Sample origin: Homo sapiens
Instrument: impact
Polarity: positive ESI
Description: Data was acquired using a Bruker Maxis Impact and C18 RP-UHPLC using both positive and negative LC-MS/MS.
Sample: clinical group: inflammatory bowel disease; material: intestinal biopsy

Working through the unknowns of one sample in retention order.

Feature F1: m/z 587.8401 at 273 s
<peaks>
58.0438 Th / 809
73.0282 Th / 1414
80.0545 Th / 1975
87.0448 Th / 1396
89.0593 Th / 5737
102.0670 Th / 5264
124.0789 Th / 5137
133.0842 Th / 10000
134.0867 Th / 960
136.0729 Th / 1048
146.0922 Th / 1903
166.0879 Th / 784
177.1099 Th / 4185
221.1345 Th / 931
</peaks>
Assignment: Fragments with one fitting formula: 89.0593 C4H9O2+, 87.0448 C4H7O2+, 73.0282 C3H5O2+. Possible markers: 89.0593 (polyethylene glycol unit). Formula: undetermined. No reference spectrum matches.

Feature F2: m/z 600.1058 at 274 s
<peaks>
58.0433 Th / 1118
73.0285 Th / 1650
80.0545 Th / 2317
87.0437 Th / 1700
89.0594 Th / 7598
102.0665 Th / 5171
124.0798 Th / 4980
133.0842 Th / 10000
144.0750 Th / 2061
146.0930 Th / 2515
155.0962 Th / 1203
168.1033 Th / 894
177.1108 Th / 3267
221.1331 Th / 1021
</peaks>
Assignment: Fragments with one fitting formula: 89.0594 C4H9O2+, 87.0437 C4H7O2+, 73.0285 C3H5O2+. Possible markers: 89.0594 (polyethylene glycol unit). Formula: undetermined. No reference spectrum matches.

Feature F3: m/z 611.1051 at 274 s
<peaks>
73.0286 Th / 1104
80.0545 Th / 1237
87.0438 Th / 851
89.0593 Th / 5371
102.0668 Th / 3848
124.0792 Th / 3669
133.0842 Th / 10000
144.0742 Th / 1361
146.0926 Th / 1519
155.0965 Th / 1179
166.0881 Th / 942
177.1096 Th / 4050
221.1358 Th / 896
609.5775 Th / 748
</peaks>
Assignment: Fragments with one fitting formula: 89.0593 C4H9O2+, 87.0438 C4H7O2+, 73.0286 C3H5O2+. Possible markers: 89.0593 (polyethylene glycol unit). Formula: undetermined. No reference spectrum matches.

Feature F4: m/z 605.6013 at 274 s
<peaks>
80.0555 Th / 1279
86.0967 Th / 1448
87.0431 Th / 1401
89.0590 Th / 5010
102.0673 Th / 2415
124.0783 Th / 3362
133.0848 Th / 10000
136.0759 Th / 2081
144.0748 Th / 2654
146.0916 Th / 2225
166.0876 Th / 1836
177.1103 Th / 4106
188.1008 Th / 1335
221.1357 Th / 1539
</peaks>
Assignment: Fragments with one fitting formula: 144.0748 C5H10N3O2+, 89.0590 C4H9O2+, 87.0431 C4H7O2+, 86.0967 C5H12N+. Possible markers: 89.0590 (polyethylene glycol unit). Formula: undetermined. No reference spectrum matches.

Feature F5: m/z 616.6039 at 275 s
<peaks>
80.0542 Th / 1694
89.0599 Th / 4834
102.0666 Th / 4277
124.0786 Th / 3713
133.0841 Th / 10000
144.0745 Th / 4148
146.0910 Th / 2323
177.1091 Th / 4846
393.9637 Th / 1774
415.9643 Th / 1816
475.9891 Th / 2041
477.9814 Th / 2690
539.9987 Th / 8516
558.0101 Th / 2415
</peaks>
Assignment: Fragments with one fitting formula: 89.0599 C4H9O2+. Possible markers: 89.0599 (polyethylene glycol unit). Formula: undetermined. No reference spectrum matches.

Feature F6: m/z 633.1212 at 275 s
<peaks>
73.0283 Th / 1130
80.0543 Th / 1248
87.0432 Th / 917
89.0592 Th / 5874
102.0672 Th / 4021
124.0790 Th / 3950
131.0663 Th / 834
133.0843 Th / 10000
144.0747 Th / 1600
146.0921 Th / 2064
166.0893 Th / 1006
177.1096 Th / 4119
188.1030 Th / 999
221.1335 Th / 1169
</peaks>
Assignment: Fragments with one fitting formula: 144.0747 C5H10N3O2+, 89.0592 C4H9O2+, 87.0432 C4H7O2+, 73.0283 C3H5O2+. Possible markers: 89.0592 (polyethylene glycol unit). Formula: undetermined. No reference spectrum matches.

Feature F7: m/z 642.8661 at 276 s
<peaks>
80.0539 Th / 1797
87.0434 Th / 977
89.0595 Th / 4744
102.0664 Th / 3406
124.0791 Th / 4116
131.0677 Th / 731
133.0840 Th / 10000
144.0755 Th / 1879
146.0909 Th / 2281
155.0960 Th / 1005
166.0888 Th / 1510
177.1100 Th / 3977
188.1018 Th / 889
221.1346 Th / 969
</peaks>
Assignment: Fragments with one fitting formula: 89.0595 C4H9O2+, 87.0434 C4H7O2+. Possible markers: 89.0595 (polyethylene glycol unit). Formula: undetermined. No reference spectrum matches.

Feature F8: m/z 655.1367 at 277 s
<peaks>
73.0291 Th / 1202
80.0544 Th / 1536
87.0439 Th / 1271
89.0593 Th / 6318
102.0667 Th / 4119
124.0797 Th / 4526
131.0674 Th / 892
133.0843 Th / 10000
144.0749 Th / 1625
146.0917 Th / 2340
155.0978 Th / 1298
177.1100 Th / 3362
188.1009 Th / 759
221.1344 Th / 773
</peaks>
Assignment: Fragments with one fitting formula: 144.0749 C5H10N3O2+, 89.0593 C4H9O2+, 87.0439 C4H7O2+, 73.0291 C3H5O2+. Possible markers: 89.0593 (polyethylene glycol unit). Formula: undetermined. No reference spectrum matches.

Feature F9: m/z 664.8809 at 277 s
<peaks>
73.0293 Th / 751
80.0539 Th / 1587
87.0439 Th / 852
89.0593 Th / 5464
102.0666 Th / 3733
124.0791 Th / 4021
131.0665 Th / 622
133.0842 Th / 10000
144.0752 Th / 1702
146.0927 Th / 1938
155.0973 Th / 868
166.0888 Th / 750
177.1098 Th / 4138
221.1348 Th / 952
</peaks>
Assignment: Fragments with one fitting formula: 89.0593 C4H9O2+, 87.0439 C4H7O2+, 73.0293 C3H5O2+. Possible markers: 89.0593 (polyethylene glycol unit). Formula: undetermined. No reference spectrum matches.

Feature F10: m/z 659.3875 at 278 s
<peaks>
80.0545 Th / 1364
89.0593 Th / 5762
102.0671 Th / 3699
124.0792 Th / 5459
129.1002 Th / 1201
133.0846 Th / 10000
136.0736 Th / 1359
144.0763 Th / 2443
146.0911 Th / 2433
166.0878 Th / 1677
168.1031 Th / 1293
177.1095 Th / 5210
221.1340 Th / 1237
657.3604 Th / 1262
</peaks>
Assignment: Fragments with one fitting formula: 89.0593 C4H9O2+. Possible markers: 89.0593 (polyethylene glycol unit). Formula: undetermined. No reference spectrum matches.

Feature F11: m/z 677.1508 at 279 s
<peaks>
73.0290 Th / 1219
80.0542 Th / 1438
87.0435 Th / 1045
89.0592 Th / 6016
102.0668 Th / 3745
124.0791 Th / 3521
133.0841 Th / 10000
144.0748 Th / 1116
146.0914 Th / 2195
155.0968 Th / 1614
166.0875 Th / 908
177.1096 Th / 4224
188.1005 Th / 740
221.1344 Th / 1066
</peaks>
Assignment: Fragments with one fitting formula: 144.0748 C5H10N3O2+, 89.0592 C4H9O2+, 87.0435 C4H7O2+, 73.0290 C3H5O2+. Possible markers: 89.0592 (polyethylene glycol unit). Formula: undetermined. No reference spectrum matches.

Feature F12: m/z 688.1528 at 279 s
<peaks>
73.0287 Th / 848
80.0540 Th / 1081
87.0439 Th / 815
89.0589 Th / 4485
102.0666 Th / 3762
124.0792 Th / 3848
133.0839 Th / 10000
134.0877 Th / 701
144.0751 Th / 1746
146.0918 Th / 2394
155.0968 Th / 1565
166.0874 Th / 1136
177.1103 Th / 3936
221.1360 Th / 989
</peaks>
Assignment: Fragments with one fitting formula: 89.0589 C4H9O2+, 87.0439 C4H7O2+, 73.0287 C3H5O2+. Possible markers: 89.0589 (polyethylene glycol unit). Formula: undetermined. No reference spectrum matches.

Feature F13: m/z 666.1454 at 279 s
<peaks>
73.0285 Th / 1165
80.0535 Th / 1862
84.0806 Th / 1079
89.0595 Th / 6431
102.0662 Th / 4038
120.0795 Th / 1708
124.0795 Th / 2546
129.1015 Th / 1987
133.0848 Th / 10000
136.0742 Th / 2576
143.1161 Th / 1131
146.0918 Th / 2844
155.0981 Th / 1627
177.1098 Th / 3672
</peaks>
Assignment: Fragments with one fitting formula: 89.0595 C4H9O2+, 84.0806 C5H10N+, 73.0285 C3H5O2+. Possible markers: 89.0595 (polyethylene glycol unit). Formula: undetermined. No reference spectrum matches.

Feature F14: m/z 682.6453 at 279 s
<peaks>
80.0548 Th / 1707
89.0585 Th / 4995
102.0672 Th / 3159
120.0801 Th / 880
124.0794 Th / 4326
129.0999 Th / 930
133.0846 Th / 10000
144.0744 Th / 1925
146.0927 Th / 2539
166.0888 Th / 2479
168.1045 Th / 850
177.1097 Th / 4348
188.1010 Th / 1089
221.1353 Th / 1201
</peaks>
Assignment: Fragments with one fitting formula: 89.0585 C4H9O2+. Possible markers: 89.0585 (polyethylene glycol unit). Formula: undetermined. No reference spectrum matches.

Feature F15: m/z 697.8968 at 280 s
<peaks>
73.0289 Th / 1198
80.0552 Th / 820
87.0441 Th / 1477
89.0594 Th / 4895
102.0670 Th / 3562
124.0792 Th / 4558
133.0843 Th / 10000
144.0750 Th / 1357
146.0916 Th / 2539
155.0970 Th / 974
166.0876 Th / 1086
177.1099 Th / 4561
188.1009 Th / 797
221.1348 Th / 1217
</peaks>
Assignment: Fragments with one fitting formula: 89.0594 C4H9O2+, 87.0441 C4H7O2+, 73.0289 C3H5O2+. Possible markers: 89.0594 (polyethylene glycol unit). Formula: undetermined. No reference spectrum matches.

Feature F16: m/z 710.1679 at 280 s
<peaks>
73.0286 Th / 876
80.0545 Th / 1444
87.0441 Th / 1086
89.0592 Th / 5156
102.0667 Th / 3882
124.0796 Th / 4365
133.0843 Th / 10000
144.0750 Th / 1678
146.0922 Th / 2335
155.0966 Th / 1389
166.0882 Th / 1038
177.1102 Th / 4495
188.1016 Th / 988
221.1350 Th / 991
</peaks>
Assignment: Fragments with one fitting formula: 89.0592 C4H9O2+, 87.0441 C4H7O2+, 73.0286 C3H5O2+. Possible markers: 89.0592 (polyethylene glycol unit). Formula: undetermined. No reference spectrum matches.

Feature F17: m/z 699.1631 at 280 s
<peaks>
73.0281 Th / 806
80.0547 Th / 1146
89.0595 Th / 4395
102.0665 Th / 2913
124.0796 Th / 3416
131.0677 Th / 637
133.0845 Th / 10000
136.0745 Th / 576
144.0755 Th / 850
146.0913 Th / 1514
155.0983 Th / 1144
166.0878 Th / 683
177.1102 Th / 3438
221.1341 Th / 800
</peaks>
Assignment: Fragments with one fitting formula: 89.0595 C4H9O2+, 73.0281 C3H5O2+. Possible markers: 89.0595 (polyethylene glycol unit). Formula: undetermined. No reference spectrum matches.

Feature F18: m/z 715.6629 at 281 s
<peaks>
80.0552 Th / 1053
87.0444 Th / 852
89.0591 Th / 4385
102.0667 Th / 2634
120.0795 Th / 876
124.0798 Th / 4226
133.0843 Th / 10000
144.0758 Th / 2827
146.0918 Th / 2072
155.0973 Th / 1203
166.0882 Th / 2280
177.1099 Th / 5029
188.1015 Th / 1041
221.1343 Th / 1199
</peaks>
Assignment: Fragments with one fitting formula: 89.0591 C4H9O2+, 87.0444 C4H7O2+. Possible markers: 89.0591 (polyethylene glycol unit). Formula: undetermined. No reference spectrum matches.

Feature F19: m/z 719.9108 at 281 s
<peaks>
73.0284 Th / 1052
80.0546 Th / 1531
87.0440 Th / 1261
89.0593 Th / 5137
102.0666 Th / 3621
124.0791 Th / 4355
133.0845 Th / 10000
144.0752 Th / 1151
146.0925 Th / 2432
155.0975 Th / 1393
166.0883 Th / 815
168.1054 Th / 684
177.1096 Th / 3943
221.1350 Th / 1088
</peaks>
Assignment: Fragments with one fitting formula: 89.0593 C4H9O2+, 87.0440 C4H7O2+, 73.0284 C3H5O2+. Possible markers: 89.0593 (polyethylene glycol unit). Formula: undetermined. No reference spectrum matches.

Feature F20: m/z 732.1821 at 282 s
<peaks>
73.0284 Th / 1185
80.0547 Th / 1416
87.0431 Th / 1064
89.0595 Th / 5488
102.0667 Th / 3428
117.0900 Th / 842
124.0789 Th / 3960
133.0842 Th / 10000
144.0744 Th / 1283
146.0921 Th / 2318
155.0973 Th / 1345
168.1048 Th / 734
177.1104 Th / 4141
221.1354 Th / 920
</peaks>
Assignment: Fragments with one fitting formula: 89.0595 C4H9O2+, 87.0431 C4H7O2+, 73.0284 C3H5O2+. Possible markers: 89.0595 (polyethylene glycol unit). Formula: undetermined. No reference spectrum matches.

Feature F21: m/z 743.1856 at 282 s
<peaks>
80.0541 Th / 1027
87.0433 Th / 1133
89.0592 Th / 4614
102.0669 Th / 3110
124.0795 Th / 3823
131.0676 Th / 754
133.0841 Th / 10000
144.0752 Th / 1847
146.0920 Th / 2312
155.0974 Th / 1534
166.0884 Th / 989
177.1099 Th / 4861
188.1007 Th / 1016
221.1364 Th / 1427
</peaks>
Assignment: Fragments with one fitting formula: 89.0592 C4H9O2+, 87.0433 C4H7O2+. Possible markers: 89.0592 (polyethylene glycol unit). Formula: undetermined. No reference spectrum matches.

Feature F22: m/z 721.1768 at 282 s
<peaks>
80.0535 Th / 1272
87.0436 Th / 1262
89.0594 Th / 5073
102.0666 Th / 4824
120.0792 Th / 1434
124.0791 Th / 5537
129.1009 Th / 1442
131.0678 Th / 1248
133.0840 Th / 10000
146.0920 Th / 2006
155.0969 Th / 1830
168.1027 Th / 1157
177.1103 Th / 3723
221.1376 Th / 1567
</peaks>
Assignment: Fragments with one fitting formula: 89.0594 C4H9O2+, 87.0436 C4H7O2+. Possible markers: 89.0594 (polyethylene glycol unit). Formula: undetermined. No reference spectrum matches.

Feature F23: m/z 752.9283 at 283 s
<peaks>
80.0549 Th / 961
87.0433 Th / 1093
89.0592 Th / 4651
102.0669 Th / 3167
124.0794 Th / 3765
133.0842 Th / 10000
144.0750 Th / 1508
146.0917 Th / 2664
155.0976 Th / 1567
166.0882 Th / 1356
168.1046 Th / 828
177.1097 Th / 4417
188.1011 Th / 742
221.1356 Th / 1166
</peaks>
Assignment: Fragments with one fitting formula: 89.0592 C4H9O2+, 87.0433 C4H7O2+. Possible markers: 89.0592 (polyethylene glycol unit). Formula: undetermined. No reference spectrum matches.

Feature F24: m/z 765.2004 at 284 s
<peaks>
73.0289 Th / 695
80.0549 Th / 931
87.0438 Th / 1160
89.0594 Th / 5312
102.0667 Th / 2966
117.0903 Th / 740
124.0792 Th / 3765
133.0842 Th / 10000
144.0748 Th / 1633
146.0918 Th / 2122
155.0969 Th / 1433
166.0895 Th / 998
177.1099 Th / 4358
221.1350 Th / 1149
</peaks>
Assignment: Fragments with one fitting formula: 144.0748 C5H10N3O2+, 89.0594 C4H9O2+, 87.0438 C4H7O2+, 73.0289 C3H5O2+. Possible markers: 89.0594 (polyethylene glycol unit). Formula: undetermined. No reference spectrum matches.

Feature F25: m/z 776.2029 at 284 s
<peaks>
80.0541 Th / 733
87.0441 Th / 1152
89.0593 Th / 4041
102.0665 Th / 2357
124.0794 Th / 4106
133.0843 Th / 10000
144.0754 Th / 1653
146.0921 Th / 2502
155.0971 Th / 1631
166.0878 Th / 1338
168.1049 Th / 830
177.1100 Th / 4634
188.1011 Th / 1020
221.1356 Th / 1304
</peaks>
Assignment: Fragments with one fitting formula: 89.0593 C4H9O2+, 87.0441 C4H7O2+. Possible markers: 89.0593 (polyethylene glycol unit). Formula: undetermined. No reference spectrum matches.

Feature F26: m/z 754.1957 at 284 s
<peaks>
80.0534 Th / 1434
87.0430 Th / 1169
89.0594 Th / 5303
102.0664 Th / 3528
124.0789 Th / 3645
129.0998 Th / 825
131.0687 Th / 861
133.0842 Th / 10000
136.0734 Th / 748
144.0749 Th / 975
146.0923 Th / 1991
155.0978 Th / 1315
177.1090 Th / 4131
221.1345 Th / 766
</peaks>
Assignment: Fragments with one fitting formula: 144.0749 C5H10N3O2+, 89.0594 C4H9O2+, 87.0430 C4H7O2+. Possible markers: 89.0594 (polyethylene glycol unit). Formula: undetermined. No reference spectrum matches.

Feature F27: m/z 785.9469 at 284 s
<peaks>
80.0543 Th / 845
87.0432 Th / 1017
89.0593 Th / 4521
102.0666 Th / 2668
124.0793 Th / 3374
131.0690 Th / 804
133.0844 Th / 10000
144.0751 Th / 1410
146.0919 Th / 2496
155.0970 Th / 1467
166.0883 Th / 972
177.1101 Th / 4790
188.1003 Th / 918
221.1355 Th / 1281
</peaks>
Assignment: Fragments with one fitting formula: 89.0593 C4H9O2+, 87.0432 C4H7O2+. Possible markers: 89.0593 (polyethylene glycol unit). Formula: undetermined. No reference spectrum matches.

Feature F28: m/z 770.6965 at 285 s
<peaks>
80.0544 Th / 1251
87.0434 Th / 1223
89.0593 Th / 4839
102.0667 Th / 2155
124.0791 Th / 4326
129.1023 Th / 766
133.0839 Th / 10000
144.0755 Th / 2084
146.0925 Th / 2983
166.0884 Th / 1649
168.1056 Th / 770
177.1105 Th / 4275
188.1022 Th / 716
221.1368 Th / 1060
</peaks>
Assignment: Fragments with one fitting formula: 89.0593 C4H9O2+, 87.0434 C4H7O2+. Possible markers: 89.0593 (polyethylene glycol unit). Formula: undetermined. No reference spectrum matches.

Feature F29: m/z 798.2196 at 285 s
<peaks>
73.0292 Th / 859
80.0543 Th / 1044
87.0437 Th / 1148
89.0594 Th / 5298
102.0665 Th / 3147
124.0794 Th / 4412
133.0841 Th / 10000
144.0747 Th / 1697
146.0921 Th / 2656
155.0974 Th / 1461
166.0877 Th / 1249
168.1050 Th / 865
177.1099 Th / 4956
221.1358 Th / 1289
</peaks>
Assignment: Fragments with one fitting formula: 144.0747 C5H10N3O2+, 89.0594 C4H9O2+, 87.0437 C4H7O2+, 73.0292 C3H5O2+. Possible markers: 89.0594 (polyethylene glycol unit). Formula: undetermined. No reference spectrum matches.
